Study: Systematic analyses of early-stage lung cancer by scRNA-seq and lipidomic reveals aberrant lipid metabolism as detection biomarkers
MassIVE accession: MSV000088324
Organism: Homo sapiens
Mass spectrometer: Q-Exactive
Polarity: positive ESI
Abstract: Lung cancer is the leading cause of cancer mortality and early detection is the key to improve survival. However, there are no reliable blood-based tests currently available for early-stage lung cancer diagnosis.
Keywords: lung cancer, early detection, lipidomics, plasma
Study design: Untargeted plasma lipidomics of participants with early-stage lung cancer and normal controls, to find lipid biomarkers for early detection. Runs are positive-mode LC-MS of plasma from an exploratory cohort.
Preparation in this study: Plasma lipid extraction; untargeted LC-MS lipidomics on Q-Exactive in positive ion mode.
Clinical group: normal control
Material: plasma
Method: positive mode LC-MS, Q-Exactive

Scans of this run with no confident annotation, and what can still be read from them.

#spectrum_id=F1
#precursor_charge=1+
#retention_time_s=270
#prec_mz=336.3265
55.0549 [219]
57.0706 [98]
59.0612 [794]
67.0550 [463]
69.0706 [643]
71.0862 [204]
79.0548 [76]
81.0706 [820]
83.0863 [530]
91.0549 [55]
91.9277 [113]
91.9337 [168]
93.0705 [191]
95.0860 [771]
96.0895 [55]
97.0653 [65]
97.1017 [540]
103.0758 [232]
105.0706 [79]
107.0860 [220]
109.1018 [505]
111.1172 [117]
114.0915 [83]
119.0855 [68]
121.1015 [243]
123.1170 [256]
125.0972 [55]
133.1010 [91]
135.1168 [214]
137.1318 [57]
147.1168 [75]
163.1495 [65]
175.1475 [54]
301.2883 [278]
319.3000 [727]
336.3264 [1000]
The ion is C22H42NO+. This scan alone may not settle the call. Confidence 0.97.
Fragment ions: 336.3264: precursor | 319.3000: C22H39O+ | 301.2883: C22H37+ | 163.1495: C12H19+ | 147.1168: C11H15+ | 137.1318: C10H17+ | 135.1168: C10H15+ | 133.1010: C10H13+ | 125.0972: C8H13O+ | 123.1170: C9H15+ | 121.1015: C9H13+ | 119.0855: C9H11+ | 114.0915: C6H12NO+ | 111.1172: C8H15+ | 109.1018: C8H13+ | 107.0860: C8H11+ | 105.0706: C8H9+ | 97.1017: C7H13+ | 97.0653: C6H9O+ | 95.0860: C7H11+ | 93.0705: C7H9+ | 91.0549: C7H7+ | 83.0863: C6H11+ | 81.0706: C6H9+ | 79.0548: C6H7+ | 71.0862: C5H11+ | 69.0706: C5H9+ | 67.0550: C5H7+ | 57.0706: C4H9+ | 55.0549: C4H7+

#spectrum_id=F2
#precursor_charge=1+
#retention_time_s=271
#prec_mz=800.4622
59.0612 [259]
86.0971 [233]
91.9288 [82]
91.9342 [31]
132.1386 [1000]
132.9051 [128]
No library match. No confident formula. Low-mass fragments fit 132.1386 C7H18NO+, 86.0971 C5H12N+, 59.0612 C2H7N2+.

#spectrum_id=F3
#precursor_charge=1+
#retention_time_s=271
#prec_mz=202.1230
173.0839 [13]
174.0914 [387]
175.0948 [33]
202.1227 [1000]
Tentatively 6-ethoxy-2,4-dimethylquinoline, CCOc1ccc2nc(C)cc(C)c2c1 (C13H15NO, [M+H]+). Likely class: Quinolines and derivatives. Confidence 0.67.
Chance of each structure for C13H15NO [M+H]+: 6-ethoxy-2,4-dimethylquinoline, CCOc1ccc2nc(C)cc(C)c2c1, p=67% | other, p=33%
Fragment ions: 202.1227: precursor | 174.0914: C11H12NO+

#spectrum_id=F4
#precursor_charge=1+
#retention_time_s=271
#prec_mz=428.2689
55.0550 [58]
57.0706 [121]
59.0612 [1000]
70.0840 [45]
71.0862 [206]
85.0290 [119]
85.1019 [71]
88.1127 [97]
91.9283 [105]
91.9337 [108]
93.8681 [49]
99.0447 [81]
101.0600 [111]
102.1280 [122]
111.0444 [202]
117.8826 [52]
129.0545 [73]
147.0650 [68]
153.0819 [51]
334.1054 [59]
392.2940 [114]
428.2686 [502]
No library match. No confident formula. Losses from the precursor: HCl to 392.2940. Low-mass fragments fit 102.1280 C6H16N+, 88.1127 C5H14N+, 85.1019 C6H13+, 85.0290 C4H5O2+, 71.0862 C5H11+, 59.0612 C2H7N2+, 57.0706 C4H9+, 55.0550 C4H7+.

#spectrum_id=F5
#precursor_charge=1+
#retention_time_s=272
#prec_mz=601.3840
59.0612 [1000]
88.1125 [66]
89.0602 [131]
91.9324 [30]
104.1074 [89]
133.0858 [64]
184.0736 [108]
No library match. No confident formula. Low-mass fragments fit 104.1074 C5H14NO+, 89.0602 C4H9O2+, 88.1125 C5H14N+, 59.0612 C2H7N2+.

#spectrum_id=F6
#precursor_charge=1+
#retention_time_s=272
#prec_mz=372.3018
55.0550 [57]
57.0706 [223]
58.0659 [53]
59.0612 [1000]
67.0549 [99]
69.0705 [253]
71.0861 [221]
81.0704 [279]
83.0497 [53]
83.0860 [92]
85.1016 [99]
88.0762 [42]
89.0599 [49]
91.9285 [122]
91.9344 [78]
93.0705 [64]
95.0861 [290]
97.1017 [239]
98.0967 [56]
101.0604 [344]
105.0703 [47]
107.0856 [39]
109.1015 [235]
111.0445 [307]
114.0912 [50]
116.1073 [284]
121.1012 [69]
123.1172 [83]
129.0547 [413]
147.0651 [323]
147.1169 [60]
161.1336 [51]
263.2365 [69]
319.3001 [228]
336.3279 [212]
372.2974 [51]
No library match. No confident formula. Losses from the precursor: HCl to 336.3279. Low-mass fragments fit 161.1336 C12H17+, 123.1172 C9H15+, 109.1015 C8H13+, 98.0967 C6H12N+, 97.1017 C7H13+, 95.0861 C7H11+, 93.0705 C7H9+, 85.1016 C6H13+, 83.0860 C6H11+, 81.0704 C6H9+, 71.0861 C5H11+, 69.0705 C5H9+, 67.0549 C5H7+, 59.0612 C2H7N2+, 58.0659 C3H8N+, 57.0706 C4H9+, 55.0550 C4H7+.

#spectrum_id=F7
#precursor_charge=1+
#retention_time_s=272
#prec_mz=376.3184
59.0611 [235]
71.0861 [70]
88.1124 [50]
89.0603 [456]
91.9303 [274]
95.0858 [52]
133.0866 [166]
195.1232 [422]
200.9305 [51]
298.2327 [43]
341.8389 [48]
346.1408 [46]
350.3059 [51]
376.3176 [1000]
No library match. No confident formula. Low-mass fragments fit 95.0858 C7H11+, 89.0603 C4H9O2+, 88.1124 C5H14N+, 71.0861 C5H11+, 59.0611 C2H7N2+.

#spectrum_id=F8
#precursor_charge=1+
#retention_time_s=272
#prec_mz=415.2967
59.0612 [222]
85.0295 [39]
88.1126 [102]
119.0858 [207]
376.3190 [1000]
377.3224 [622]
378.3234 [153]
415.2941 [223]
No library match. No confident formula. Low-mass fragments fit 119.0858 C9H11+, 88.1126 C5H14N+, 59.0612 C2H7N2+.

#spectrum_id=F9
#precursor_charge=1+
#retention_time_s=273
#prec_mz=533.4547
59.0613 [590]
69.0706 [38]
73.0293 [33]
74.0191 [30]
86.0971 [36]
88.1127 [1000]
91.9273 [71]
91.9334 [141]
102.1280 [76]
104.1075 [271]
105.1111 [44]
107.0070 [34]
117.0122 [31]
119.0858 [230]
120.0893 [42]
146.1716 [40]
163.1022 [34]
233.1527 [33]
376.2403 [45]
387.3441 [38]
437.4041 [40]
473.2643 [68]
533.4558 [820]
The ion is C32H62NaO4+. Another ion of the same compound would help confirm this. Some main peaks are unassigned, so the spectrum may be mixed.

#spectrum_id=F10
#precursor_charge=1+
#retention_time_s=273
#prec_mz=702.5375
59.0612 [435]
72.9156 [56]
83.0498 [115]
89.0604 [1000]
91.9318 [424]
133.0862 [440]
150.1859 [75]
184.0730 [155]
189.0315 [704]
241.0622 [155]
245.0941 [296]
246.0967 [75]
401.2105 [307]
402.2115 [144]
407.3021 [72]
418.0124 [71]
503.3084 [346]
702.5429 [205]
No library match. No confident formula. Low-mass fragments fit 89.0604 C4H9O2+, 59.0612 C2H7N2+.

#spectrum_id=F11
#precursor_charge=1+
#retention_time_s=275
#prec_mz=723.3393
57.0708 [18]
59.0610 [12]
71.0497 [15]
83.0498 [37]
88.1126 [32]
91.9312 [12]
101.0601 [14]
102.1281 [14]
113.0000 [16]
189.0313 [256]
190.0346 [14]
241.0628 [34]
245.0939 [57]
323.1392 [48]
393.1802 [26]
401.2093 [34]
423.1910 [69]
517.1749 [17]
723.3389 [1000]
Likely formula C35H58O10P2 ([M+Na]+, ion C35H58NaO10P2+). Another ion of the same compound would help confirm this. Confidence 0.70.
Fragment ions: 723.3389: precursor | 101.0601: C5H9O2+ | 83.0498: C5H7O+ | 71.0497: C4H7O+ | 57.0708: C4H9+

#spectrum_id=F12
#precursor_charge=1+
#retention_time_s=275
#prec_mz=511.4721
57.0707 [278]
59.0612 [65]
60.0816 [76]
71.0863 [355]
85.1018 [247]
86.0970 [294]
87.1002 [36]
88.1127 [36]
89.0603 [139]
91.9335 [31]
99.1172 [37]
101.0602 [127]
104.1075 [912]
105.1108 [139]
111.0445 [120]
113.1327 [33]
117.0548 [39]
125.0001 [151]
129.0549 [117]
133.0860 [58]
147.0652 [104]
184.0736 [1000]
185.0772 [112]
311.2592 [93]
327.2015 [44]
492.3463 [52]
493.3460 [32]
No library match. No confident formula. Low-mass fragments fit 104.1075 C5H14NO+, 89.0603 C4H9O2+, 86.0970 C5H12N+, 85.1018 C6H13+, 71.0863 C5H11+, 60.0816 C3H10N+, 59.0612 C2H7N2+, 57.0707 C4H9+.

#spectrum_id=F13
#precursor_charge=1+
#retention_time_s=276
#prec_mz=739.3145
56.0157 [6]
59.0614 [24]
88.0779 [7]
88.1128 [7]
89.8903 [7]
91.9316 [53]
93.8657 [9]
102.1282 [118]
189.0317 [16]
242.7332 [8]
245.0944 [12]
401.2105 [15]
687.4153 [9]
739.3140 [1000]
Best ion formula, uncertain: C35H58KO10P2+. Another ion of the same compound would help confirm this.

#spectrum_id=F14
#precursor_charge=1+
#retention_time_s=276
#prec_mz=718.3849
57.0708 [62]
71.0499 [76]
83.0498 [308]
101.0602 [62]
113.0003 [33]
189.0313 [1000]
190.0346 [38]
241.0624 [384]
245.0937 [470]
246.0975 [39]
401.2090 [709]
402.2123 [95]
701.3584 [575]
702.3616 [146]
Likely formula C35H58O10P2 ([M+NH4]+, ion C35H62NO10P2+). Confidence 0.75.
Chance of each structure for C35H58O10P2 [M+NH4]+: COP(=O)(OCC(CO)(CO)COP(=O)(OC)Oc1ccc(C(C)(C)C)cc1C(C)(C)C)Oc1ccc(C(C)(C)C)cc1C(C)(C)C (in silico), p=13% | other, p=87%
Fragment ions: 701.3584: C35H59O10P2+ | 401.2090: C20H34O6P+ | 245.0937: C11H18O4P+ | 241.0624: C11H14O4P+ | 189.0313: C7H10O4P+ | 101.0602: C5H9O2+ | 83.0498: C5H7O+ | 71.0499: C4H7O+ | 57.0708: C4H9+

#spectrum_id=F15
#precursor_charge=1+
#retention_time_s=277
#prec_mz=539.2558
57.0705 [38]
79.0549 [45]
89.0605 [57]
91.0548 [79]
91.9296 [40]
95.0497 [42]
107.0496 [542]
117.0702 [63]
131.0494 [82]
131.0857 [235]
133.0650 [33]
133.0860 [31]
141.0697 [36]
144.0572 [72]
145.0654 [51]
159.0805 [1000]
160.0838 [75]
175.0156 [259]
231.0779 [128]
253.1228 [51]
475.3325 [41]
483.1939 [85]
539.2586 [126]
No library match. No confident formula. Low-mass fragments fit 131.0857 C10H11+, 117.0702 C9H9+, 91.0548 C7H7+, 89.0605 C4H9O2+.

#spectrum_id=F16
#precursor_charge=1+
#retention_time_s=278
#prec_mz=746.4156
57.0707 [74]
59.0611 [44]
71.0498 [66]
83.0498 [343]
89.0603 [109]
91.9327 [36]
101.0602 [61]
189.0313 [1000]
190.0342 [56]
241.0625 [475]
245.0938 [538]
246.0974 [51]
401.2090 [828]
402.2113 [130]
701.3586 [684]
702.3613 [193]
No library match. No confident formula. Losses from the precursor: C2H7N to 701.3586. Low-mass fragments fit 89.0603 C4H9O2+, 57.0707 C4H9+.
